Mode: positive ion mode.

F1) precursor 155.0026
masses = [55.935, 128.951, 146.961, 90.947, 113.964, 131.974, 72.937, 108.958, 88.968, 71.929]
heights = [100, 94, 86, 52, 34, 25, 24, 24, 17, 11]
Reads as inorganic or metal-containing ion. Elutes at 208 s.

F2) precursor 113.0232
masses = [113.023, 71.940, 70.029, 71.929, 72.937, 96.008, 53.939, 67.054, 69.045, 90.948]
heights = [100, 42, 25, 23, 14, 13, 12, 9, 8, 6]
Likely formula C5H4O3 ([M+H]+, ion C5H5O3+). Elutes at 208 s.

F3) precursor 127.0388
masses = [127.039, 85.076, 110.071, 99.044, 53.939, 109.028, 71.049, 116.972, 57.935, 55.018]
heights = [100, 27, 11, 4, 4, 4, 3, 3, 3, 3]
Ion formula C6H7O3+; adduct and structure open. Elutes at 208 s.

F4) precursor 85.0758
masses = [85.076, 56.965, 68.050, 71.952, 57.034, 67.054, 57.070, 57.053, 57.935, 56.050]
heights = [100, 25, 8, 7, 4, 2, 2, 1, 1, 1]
Ion formula probably C4H9N2+. Elutes at 209 s.

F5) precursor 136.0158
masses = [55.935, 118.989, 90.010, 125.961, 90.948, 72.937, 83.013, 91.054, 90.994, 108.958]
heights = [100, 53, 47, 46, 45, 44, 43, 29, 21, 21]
Reads as inorganic or metal-containing ion. Elutes at 210 s.

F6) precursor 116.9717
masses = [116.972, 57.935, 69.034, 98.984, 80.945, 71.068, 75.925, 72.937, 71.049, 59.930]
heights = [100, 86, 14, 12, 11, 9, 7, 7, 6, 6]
Reads as inorganic or metal-containing ion. Elutes at 211 s.

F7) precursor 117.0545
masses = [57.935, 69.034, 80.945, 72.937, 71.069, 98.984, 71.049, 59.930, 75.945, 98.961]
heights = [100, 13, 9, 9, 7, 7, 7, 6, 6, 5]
Likely formula C5H8O3 ([M+H]+, ion C5H9O3+). Elutes at 212 s.

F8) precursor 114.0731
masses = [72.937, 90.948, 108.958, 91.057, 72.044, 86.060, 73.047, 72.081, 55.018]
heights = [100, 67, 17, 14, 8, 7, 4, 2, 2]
Unassigned. Elutes at 212 s.

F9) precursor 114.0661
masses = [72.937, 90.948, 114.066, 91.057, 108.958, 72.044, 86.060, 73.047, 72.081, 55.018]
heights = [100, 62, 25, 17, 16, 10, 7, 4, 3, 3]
Ion formula C4H8N3O+; adduct and structure open. A better scan would help confirm this. Some main peaks are unassigned, so the spectrum may be mixed. Elutes at 212 s.

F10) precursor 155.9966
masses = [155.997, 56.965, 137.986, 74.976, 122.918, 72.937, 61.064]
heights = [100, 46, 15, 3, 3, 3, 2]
Reads as inorganic or metal-containing ion. Elutes at 213 s.

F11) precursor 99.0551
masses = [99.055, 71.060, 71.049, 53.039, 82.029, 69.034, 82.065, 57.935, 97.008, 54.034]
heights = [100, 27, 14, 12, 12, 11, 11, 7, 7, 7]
Ion formula C4H7N2O+; adduct and structure open. Elutes at 213 s.

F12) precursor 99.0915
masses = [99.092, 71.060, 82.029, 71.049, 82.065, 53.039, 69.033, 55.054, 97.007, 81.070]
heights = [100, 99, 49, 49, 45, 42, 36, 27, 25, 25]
Likely formula C5H10N2 ([M+H]+, ion C5H11N2+). Elutes at 213 s.

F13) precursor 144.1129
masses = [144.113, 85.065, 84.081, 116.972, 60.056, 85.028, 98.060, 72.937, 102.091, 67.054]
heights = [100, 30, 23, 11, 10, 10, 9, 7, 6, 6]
Likely formula C6H13N3O ([M+H]+, ion C6H14N3O+). Elutes at 213 s.

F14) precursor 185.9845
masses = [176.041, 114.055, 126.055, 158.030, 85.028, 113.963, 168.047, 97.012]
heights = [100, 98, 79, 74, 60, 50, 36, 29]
Reads as iron adduct ion (FeC5H8NO3+). A better scan would help confirm this. Elutes at 213 s.

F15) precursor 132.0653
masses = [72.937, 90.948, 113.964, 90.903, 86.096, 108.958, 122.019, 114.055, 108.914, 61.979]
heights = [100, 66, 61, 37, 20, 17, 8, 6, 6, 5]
Ion formula probably C5H10NO3+. Some main peaks are unassigned, so the spectrum may be mixed. Elutes at 213 s.

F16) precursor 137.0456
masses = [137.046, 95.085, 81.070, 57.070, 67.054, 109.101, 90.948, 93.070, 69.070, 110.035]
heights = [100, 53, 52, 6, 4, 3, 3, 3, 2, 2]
Likely formula C5H4N4O ([M+H]+, ion C5H5N4O+). Elutes at 214 s.

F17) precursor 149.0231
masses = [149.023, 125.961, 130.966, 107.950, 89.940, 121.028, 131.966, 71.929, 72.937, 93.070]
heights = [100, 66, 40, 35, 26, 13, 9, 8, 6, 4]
Reads as inorganic or metal-containing ion. Elutes at 214 s.

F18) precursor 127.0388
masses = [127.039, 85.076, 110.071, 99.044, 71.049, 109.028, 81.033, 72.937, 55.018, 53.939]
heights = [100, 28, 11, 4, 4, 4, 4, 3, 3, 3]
Ion formula C6H7O3+; adduct and structure open. Elutes at 214 s.

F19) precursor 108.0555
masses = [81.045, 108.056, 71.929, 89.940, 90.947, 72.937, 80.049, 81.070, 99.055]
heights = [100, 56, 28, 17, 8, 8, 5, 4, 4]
Likely formula C5H5N3 ([M+H]+, ion C5H6N3+). Elutes at 215 s.
Chance of each structure for C5H5N3 [M+H]+: 2-(1H-pyrazol-5-yl)acetonitrile, N#CCc1ccn[nH]1 7%; 2-(1H-imidazol-5-yl)acetonitrile, N#CCc1cnc[nH]1 7%; something else 86%

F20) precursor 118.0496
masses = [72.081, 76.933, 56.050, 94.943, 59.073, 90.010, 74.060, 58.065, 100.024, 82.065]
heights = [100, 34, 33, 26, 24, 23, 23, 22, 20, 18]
Fragments: 74.060 C3H8NO+, 56.050 C3H6N+. Likely formula C4H7NO3 ([M+H]+, ion C4H8NO3+). Elutes at 216 s.

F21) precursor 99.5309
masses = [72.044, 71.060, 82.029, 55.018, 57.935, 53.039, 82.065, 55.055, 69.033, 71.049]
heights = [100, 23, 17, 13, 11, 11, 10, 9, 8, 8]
Not annotated. Elutes at 216 s.

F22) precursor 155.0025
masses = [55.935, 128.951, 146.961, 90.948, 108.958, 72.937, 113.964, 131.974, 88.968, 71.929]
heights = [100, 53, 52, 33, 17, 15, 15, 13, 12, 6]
Reads as inorganic or metal-containing ion. Elutes at 217 s.

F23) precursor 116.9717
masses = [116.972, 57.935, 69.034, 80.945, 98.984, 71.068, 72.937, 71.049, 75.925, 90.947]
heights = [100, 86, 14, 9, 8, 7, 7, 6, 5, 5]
Reads as inorganic or metal-containing ion. Elutes at 217 s.

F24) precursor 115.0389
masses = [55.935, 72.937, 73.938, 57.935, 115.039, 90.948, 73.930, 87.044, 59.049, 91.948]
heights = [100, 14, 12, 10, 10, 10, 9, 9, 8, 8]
Ion formula C5H7O3+; adduct and structure open. A better scan would help confirm this. Some main peaks are unassigned, so the spectrum may be mixed. Elutes at 218 s.

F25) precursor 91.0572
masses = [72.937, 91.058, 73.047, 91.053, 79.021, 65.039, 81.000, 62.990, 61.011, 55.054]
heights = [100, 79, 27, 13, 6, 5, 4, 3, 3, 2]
Neutral losses: H2O to 73.047. Elutes at 219 s.

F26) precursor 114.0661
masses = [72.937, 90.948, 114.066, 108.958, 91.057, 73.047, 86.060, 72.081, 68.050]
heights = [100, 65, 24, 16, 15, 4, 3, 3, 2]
Ion formula C4H8N3O+; adduct and structure open. A better scan would help confirm this. Some main peaks are unassigned, so the spectrum may be mixed. Elutes at 219 s.

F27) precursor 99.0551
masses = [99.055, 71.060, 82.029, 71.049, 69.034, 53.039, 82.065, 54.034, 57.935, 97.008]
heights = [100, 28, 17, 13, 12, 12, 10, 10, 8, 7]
Peaks explained: 82.029 C4H4NO+, 71.060 C3H7N2+, 54.034 C3H4N+. Ion formula C4H7N2O+; adduct and structure open. Elutes at 219 s.

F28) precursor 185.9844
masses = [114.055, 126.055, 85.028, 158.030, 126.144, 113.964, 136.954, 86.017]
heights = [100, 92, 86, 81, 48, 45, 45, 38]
Reads as iron adduct ion (FeC5H8NO3+). A better scan would help confirm this. Elutes at 220 s.

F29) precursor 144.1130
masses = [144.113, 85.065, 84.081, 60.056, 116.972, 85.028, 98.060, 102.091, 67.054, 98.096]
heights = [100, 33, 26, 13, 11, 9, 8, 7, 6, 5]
Likely formula C6H13N3O ([M+H]+, ion C6H14N3O+). Elutes at 220 s.

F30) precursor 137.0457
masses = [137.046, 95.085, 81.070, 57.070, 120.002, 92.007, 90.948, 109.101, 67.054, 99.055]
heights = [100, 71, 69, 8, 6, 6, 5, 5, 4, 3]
Likely formula C5H4N4O ([M+H]+, ion C5H5N4O+). Some main peaks are unassigned, so the spectrum may be mixed. Elutes at 220 s.

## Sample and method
Source: Homo sapiens
Sample: material: serum; method: LC-MS/MS positive, data-dependent MS2 setting IE2
Title: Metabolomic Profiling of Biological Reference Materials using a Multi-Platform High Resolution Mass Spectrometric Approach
Tags: Metabolomics, Biofluid
MassIVE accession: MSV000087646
